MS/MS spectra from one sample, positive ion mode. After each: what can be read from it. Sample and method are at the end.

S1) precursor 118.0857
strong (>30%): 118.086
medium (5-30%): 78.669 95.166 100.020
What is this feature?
Best ion formula, uncertain: C5H12NO2+. This scan alone may not settle the call. It comes off at 5.9 min.

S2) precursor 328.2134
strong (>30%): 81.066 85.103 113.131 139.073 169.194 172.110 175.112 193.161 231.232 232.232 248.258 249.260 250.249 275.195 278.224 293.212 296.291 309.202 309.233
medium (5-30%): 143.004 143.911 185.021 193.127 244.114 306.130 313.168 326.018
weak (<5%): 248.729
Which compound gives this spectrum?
Best ion formula, uncertain: C17H30NO5+. This spectrum alone may not be enough to confirm it. Much of the strong signal is not assigned to this ion. It comes off at 6.0 min.

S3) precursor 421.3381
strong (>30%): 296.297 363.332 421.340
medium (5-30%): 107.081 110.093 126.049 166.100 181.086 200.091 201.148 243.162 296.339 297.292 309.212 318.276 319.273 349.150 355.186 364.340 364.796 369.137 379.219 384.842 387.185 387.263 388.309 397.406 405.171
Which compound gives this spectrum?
The ion is C23H46N2NaO3+. Another ion of the same compound would help confirm this. It comes off at 6.0 min.

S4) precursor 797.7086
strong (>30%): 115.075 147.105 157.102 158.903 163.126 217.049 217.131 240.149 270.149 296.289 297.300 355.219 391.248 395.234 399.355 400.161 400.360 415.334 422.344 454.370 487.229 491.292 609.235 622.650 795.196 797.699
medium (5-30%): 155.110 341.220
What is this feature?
Best ion formula, uncertain: C46H93N4O6+. Another ion of the same compound would help confirm this. It comes off at 6.0 min.

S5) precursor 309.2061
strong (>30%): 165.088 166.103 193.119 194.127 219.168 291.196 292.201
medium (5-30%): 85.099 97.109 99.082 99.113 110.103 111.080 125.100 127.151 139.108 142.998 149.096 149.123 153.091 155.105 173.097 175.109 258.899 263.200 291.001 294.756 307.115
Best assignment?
Neutral losses: H2O to 291.196, CH2O2 to 263.200. Best ion formula, uncertain: C18H29O4+. This scan alone may not settle the call. Much of the strong signal is not assigned to this ion. It comes off at 6.0 min.

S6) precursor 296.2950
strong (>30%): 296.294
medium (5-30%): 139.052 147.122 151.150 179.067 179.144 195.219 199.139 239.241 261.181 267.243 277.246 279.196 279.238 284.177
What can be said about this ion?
Best ion formula, uncertain: C19H38NO+. This scan alone may not settle the call. Much of the strong signal is not assigned to this ion. It comes off at 6.0 min.

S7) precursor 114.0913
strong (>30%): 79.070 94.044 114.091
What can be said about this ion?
The ion is C6H12NO+. It comes off at 6.1 min.

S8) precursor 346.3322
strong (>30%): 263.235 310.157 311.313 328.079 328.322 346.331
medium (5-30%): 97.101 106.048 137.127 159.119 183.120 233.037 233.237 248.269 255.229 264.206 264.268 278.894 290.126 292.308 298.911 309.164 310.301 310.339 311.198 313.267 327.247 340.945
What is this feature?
Neutral losses: H2O to 328.322. Best ion formula, uncertain: C20H44NO3+. Much of the strong signal is not assigned to this ion. It comes off at 6.1 min.

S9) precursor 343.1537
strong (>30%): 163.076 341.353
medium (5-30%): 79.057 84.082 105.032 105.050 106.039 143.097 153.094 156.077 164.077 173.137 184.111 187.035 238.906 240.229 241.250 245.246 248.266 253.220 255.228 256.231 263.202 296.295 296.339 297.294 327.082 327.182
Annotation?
Likely Di(propylene glycol) dibenzoate, CC(COCC(C)OC(=O)c1ccccc1)OC(=O)c1ccccc1 or a close isomer (C20H22O5, [M+H]+). Much of the strong signal is not assigned to this ion. It comes off at 6.1 min.

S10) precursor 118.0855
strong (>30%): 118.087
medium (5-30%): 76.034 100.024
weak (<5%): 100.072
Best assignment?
Best ion formula, uncertain: C5H12NO2+. This scan alone may not settle the call. It comes off at 6.1 min.

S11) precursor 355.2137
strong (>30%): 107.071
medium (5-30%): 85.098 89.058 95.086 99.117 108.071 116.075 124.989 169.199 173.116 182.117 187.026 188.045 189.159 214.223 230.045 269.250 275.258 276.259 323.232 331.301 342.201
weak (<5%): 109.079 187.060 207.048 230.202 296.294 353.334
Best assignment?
Neutral losses: SO3 to 275.258. Likely 2-(2-dodecoxyethoxy)ethyl hydrogen sulfate, CCCCCCCCCCCCOCCOCCOS(=O)(=O)O or a close isomer (C16H34O6S, [M+H]+). Class: Organic sulfuric acids and derivatives. This scan alone may not settle the call. Estimated probability 0.71. It comes off at 6.2 min.
Candidates for C16H34O6S [M+H]+, with the chance of each: 2-(2-dodecoxyethoxy)ethyl hydrogen sulfate, CCCCCCCCCCCCOCCOCCOS(=O)(=O)O: 0.71; other: 0.29

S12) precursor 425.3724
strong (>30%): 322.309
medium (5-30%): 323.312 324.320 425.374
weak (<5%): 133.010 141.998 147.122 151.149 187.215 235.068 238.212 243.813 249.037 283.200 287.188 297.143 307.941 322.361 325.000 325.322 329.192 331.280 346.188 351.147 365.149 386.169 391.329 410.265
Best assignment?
Likely formula C25H48N2O3 ([M+H]+, ion C25H49N2O3+). This scan alone may not settle the call. Estimated probability 0.76. It comes off at 6.2 min.
Candidates, with the chance of each: CCCCCCCCC=CCCCCCCCC(=O)NCCC[N+](C)(C)CC(=O)[O-] as [M+H]+: 0.14; CCCCCCCCC=CCCCCCCCC(=O)NCCC[N+](C)(C)CC(=O)O as [M]+: 0.06; other: 0.80

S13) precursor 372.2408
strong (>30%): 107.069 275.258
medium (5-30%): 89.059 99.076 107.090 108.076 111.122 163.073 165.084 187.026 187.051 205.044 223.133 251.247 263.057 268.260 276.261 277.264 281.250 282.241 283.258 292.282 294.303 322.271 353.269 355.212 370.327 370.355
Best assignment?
Neutral losses: NH3 to 355.212, SO3 to 292.282. Tentatively 2-(2-dodecoxyethoxy)ethyl hydrogen sulfate, CCCCCCCCCCCCOCCOCCOS(=O)(=O)O or a related isomer (C16H34O6S, [M+NH4]+). This scan alone may not settle the call. Estimated probability 0.58. It comes off at 6.2 min.
Candidates for C16H34O6S [M+NH4]+, with the chance of each: 2-(2-dodecoxyethoxy)ethyl hydrogen sulfate, CCCCCCCCCCCCOCCOCCOS(=O)(=O)O: 0.58; other: 0.42

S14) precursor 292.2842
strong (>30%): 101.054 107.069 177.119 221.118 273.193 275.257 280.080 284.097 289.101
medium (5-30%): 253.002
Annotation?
Neutral losses: NH3 to 275.257. Best ion formula, uncertain: C16H38NO3+. Much of the strong signal is not assigned to this ion. It comes off at 6.2 min.

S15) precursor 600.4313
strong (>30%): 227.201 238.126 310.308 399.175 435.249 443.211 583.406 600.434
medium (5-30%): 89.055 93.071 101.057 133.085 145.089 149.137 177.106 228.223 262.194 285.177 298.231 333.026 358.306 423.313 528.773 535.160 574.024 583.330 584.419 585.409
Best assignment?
Neutral losses: NH3 to 583.406. Fragments with one fitting formula: 93.071 C7H9+. It comes off at 6.2 min.

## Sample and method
Sample origin: Homo sapiens
MS platform: maXis
Study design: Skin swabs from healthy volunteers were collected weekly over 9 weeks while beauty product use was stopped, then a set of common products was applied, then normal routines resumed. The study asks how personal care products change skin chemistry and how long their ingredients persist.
This injection: time: week 9; method: C18 positive ESI, maXis Q-TOF; treatment: personal products resumed; material: skin swab, Foot; clinical group: healthy
Title: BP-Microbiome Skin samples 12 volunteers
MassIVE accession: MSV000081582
